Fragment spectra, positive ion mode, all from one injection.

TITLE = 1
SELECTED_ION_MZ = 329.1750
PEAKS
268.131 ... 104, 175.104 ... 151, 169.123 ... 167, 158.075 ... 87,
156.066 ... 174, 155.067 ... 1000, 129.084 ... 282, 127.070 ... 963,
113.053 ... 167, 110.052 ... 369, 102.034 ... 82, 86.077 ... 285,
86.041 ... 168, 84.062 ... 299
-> Fragments with one fitting formula: 169.123 C10H17O2+, 102.034 C7H4N+. It comes off at 60 s.

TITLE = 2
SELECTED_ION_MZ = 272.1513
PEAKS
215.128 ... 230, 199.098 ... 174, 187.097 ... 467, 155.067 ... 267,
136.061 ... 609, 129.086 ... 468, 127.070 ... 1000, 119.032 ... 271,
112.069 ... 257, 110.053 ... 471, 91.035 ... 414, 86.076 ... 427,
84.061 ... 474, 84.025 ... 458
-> Not annotated. It comes off at 61 s.

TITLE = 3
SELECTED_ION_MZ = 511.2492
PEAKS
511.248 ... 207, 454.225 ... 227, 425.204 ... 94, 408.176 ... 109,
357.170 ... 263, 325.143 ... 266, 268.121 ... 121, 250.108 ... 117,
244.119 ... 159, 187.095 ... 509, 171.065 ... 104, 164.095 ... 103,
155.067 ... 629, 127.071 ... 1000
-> Ion formula probably C22H35N6O8+. A better scan would help confirm this. Estimated probability 0.62. It comes off at 65 s.
Possible structures for C22H34N6O8 [M+H]+ (probability): CC(NC(=O)C1CCCN1C(=O)CNC(=O)C1CC(O)CN1C(=O)C1CCCN1C(=O)CN)C(=O)O (0.19); none of these (0.81)
Assigned peaks: 164.095: C9H12N2O+•; 171.065: C8H11O4+; 408.176: C19H26N3O7+ (loss of C3H9N3O); 425.204: C19H29N4O7+ (loss of C3H6N2O); 511.248: C22H35N6O8+ precursor

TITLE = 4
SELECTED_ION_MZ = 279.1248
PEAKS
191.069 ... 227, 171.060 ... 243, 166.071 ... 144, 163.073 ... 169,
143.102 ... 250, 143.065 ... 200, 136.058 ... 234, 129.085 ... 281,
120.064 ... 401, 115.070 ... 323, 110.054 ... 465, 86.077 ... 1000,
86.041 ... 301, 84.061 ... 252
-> Unknown. It comes off at 66 s.

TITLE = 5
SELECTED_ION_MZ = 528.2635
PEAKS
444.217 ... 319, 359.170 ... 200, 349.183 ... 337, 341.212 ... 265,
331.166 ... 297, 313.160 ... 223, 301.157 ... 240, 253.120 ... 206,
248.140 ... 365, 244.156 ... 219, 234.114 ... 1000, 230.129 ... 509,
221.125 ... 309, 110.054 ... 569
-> Ion formula probably C23H38N5O9+. A better scan would help confirm this. Estimated probability 0.56. It comes off at 66 s.
Assigned peaks: 221.125: C7H17N4O4+; 230.129: C13H16N3O+; 234.114: C13H16NO3+; 244.156: C13H18N5+; 248.140: C13H18N3O2+; 253.120: C15H15N3O+•; 313.160: C11H25N2O8+; 331.166: C18H23N2O4+ (loss of C5H15N3O5); 359.170: C17H27O8+ (loss of C6H11N5O)

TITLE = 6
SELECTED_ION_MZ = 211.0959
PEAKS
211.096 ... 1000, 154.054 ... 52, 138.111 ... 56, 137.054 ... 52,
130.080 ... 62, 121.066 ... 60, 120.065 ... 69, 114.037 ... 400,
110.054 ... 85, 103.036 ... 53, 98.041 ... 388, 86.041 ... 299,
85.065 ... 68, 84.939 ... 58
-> Fragments with one fitting formula: 85.065 C5H9O+. It comes off at 69 s.

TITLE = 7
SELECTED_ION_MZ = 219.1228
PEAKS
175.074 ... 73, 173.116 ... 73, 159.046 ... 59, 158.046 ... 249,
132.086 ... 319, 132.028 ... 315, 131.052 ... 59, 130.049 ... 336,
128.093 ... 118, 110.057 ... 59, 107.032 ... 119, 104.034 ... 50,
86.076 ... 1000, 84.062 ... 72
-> No confident match or formula. It comes off at 71 s.

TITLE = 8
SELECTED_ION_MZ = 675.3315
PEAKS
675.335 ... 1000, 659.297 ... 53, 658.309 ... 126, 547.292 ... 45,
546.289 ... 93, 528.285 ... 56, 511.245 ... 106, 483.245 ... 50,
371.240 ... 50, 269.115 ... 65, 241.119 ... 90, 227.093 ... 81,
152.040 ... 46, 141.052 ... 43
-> C27H47N8O12+; most likely C27H46N8O12 as [M+H]+. No structure assigned. A better scan would help confirm this. Estimated probability 0.73. It comes off at 75 s.
Possible structures for C27H46N8O12 [M+H]+ (probability): CC(C)CC(NC(=O)C(CCC(=O)O)NC(=O)C(N)CCCN=C(N)N)C(=O)NC(CCC(=O)O)C(=O)NC(CCC(=O)O)C(=O)O (0.12); CCC(C)C(NC(=O)C(CCC(=O)O)NC(=O)C(N)CCCNC(=N)N)C(=O)NC(CCC(=O)O)C(=O)NC(CCC(=O)O)C(=O)O (in silico) (0.03); none of these (0.85)
Assigned peaks: 269.115: C13H13N6O+; 511.245: C17H35N8O10+ (loss of C10H12O2); 528.285: C20H42N5O11+ (loss of C7H5N3O); 546.289: C22H40N7O9+ (loss of C5H7NO3); 659.297: C26H43N8O12+ (loss of CH4); 675.335: C27H47N8O12+ precursor

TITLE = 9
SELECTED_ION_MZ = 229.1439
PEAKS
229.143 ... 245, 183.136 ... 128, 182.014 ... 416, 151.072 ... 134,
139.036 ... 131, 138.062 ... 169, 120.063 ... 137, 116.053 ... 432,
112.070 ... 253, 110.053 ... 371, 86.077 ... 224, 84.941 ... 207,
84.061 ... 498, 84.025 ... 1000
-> No annotation. It comes off at 77 s.

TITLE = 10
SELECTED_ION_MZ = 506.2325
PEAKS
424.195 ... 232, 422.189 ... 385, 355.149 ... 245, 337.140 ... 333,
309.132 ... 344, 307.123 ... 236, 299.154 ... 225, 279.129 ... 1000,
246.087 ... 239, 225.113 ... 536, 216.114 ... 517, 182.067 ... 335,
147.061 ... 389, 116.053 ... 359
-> Ion formula probably C21H36N3O11+. A better scan would help confirm this. It comes off at 78 s.

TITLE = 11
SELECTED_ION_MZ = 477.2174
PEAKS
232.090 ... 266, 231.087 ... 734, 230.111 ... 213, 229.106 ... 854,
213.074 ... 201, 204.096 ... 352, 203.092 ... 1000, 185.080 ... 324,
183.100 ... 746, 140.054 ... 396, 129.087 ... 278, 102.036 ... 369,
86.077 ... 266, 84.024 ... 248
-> C19H33N4O10+; most likely C19H32N4O10 as [M+H]+. No structure assigned. A better scan would help confirm this. Estimated probability 0.86. It comes off at 82 s.
Assigned peaks: 183.100: C8H13N3O2+•; 185.080: C9H13O4+; 213.074: C8H11N3O4+•

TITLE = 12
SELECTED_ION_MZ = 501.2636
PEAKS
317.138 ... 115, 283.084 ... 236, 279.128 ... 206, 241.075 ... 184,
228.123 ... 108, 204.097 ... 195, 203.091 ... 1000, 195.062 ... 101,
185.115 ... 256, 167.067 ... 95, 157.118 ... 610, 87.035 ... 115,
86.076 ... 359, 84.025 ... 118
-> Ion formula probably C21H37N6O8+. A better scan would help confirm this. Estimated probability 0.62. It comes off at 84 s.
Assigned peaks: 185.115: C6H13N6O+; 203.091: C9H15O5+; 204.097: C7H14N3O4+; 228.123: C11H18NO4+; 241.075: C17H9N2+; 279.128: C9H19N4O6+

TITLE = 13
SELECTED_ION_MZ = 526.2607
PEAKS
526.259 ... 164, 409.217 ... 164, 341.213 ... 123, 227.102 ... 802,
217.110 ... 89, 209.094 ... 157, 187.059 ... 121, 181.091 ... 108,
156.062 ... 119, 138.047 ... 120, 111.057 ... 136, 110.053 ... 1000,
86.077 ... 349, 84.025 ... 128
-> The ion is C22H36N7O8+. Class: Polypeptides. A better scan would help confirm this. Estimated probability 0.91. It comes off at 84 s.
Assigned peaks: 138.047: C11H6+•; 209.094: C13H11N3+•; 227.102: C10H15N2O4+; 341.213: C11H29N6O6+ (loss of C11H7NO2); 526.259: C22H36N7O8+ precursor

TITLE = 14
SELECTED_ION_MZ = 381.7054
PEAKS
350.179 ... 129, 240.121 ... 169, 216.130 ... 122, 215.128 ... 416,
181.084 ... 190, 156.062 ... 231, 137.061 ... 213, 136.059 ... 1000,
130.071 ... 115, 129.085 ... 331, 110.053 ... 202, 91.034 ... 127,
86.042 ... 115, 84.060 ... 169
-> Unknown. It comes off at 85 s.

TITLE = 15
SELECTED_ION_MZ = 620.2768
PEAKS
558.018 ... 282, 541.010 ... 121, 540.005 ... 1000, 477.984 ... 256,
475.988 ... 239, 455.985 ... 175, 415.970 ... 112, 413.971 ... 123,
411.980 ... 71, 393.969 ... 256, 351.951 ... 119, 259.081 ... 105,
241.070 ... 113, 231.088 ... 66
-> The ion is C25H42N5O13+. A better scan would help confirm this. Much of the strong signal is not assigned to this ion. It comes off at 86 s.

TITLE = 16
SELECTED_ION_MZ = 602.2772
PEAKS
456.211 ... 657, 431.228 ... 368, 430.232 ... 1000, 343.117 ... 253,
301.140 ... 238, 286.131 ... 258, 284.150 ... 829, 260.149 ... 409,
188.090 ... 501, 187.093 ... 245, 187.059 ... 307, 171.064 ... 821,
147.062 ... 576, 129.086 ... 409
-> C24H40N7O11+; most likely C24H39N7O11 as [M+H]+. No structure assigned. A better scan would help confirm this. Estimated probability 0.89. It comes off at 86 s.
Assigned peaks: 171.064: C6H9N3O3+•; 187.059: C6H9N3O4+•; 260.149: C12H22NO5+; 286.131: C14H16N5O2+

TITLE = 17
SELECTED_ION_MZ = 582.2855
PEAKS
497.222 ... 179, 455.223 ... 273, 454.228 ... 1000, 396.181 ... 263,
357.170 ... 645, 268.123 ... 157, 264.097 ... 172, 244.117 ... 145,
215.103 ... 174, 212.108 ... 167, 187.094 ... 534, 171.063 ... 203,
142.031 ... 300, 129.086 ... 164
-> Ion formula probably C25H40N7O9+. A better scan would help confirm this. Estimated probability 0.68. It comes off at 93 s.
Possible structures for C25H39N7O9 [M+H]+ (probability): CC(N)C(=O)NCC(=O)N1CCCC1C(=O)N1CC(O)CC1C(=O)NCC(=O)N1CCCC1C(=O)NC(C)C(=O)O (in silico) (0.10); none of these (0.90)
Assigned peaks: 212.108: C14H14NO+; 215.103: C9H15N2O4+; 244.117: C11H18NO5+; 455.223: C19H31N6O7+ (loss of C6H9NO2); 497.222: C22H33N4O9+ (loss of C3H7N3)

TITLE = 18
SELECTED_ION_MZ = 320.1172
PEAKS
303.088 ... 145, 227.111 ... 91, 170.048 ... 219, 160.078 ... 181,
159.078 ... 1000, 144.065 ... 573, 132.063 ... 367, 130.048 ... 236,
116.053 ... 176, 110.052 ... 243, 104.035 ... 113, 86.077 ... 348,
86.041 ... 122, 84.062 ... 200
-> Fragments with one fitting formula: 144.065 C6H10NO3+. It comes off at 94 s.

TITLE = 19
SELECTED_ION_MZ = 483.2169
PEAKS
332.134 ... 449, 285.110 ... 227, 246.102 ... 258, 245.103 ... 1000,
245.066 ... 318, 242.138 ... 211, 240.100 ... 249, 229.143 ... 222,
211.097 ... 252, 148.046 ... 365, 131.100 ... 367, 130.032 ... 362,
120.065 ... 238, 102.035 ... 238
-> Fragments with one fitting formula: 120.065 C4H10NO3+. It comes off at 100 s.

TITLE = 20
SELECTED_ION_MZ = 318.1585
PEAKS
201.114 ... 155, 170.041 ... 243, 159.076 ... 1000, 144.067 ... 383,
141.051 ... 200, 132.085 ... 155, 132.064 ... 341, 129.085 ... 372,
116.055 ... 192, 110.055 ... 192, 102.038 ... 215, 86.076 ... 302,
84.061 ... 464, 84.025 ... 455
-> Fragments with one fitting formula: 159.076 C6H11N2O3+. It comes off at 100 s.

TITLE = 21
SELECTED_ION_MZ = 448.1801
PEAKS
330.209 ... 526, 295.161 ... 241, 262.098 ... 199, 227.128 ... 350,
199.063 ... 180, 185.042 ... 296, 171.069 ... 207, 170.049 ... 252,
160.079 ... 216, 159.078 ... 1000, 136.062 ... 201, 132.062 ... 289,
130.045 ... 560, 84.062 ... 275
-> Ion formula probably C20H26N5O7+. A better scan would help confirm this. It comes off at 101 s.

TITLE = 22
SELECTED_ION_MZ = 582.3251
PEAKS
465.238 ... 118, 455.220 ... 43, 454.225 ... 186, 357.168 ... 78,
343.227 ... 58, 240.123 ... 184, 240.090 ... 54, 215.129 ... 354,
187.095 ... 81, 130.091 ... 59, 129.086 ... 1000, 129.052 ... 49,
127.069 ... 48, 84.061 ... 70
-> The ion is C26H44N7O8+. A better scan would help confirm this. It comes off at 103 s.

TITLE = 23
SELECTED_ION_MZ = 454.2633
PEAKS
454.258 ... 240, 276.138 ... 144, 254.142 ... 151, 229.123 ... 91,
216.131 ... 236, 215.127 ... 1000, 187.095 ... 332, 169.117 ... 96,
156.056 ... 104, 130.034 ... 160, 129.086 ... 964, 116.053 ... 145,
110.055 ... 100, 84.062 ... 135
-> Not annotated. It comes off at 104 s.

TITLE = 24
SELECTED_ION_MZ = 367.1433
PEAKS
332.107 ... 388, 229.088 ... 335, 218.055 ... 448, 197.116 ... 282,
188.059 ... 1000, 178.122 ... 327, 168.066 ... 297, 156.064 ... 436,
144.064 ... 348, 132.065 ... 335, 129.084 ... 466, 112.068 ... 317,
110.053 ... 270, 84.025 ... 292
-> Neutral losses: H2O + NH3 to 332.107. Fragments with one fitting formula: 168.066 C8H10NO3+, 132.065 C5H10NO3+. It comes off at 105 s.

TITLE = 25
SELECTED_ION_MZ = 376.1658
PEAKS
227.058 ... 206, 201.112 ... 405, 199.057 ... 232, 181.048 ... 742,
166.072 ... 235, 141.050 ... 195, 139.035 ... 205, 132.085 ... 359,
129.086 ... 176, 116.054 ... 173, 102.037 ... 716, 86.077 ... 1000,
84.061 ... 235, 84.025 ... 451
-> Ion formula probably C19H23FN3O4+. A better scan would help confirm this. It comes off at 106 s.

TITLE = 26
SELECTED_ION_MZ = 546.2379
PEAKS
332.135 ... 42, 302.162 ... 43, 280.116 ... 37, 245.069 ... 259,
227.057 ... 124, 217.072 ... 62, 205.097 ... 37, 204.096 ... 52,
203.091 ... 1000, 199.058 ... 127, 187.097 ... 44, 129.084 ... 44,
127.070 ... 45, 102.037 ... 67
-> C22H36N5O11+; most likely C22H35N5O11 as [M+H]+. No structure assigned. A better scan would help confirm this. Estimated probability 0.75. It comes off at 107 s.
Possible structures for C22H35N5O11 [M+H]+ (probability): CC(C)C(NC(=O)C(CC(=O)O)NC(=O)C(N)CCC(=O)O)C(=O)N1CCCC1C(=O)NC(CO)C(=O)O (in silico) (0.07); CC(C)C(NC(=O)C(CCC(=O)O)NC(=O)C(N)CC(=O)O)C(=O)N1CCCC1C(=O)NC(CO)C(=O)O (in silico) (0.05); none of these (0.88)
Assigned peaks: 187.097: C9H15O4+; 199.058: C7H9N3O4+•; 203.091: C9H15O5+; 302.162: C15H20N5O2+; 332.135: C14H22NO8+

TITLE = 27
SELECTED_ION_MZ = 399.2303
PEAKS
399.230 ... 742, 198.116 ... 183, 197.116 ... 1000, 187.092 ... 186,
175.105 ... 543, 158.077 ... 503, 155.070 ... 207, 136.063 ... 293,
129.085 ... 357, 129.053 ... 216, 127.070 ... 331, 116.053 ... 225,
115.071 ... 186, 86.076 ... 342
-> No confident match or formula. It comes off at 108 s.

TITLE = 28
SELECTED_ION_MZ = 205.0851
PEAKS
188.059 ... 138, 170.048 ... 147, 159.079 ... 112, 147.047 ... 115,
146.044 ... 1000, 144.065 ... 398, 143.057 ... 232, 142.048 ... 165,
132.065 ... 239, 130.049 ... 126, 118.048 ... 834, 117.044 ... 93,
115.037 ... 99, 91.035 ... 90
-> Ion formula probably C12H13O3+. This spectrum alone may not be enough to confirm it. Much of the strong signal is not assigned to this ion. It comes off at 110 s.

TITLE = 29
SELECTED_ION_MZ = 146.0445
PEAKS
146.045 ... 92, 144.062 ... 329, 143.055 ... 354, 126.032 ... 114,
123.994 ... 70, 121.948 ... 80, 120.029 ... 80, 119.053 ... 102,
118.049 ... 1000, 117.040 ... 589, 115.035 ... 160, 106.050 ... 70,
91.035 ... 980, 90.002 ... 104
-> Neutral losses: CO to 118.049. Fragments with one fitting formula: 106.050 C3H8NO3+. It comes off at 111 s.

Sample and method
Acquired on: maXis
Study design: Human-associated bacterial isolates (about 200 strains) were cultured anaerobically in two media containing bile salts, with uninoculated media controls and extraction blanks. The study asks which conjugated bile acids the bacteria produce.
This injection: strain: Gardnerella vaginalis JCP7276; extract: methanol; time: 72 h anaerobic incubation; run type: medium control; medium: reinforced clostridial medium with bile salts; method: polar C18 reverse phase, positive ESI, maXis Q-ToF
Title: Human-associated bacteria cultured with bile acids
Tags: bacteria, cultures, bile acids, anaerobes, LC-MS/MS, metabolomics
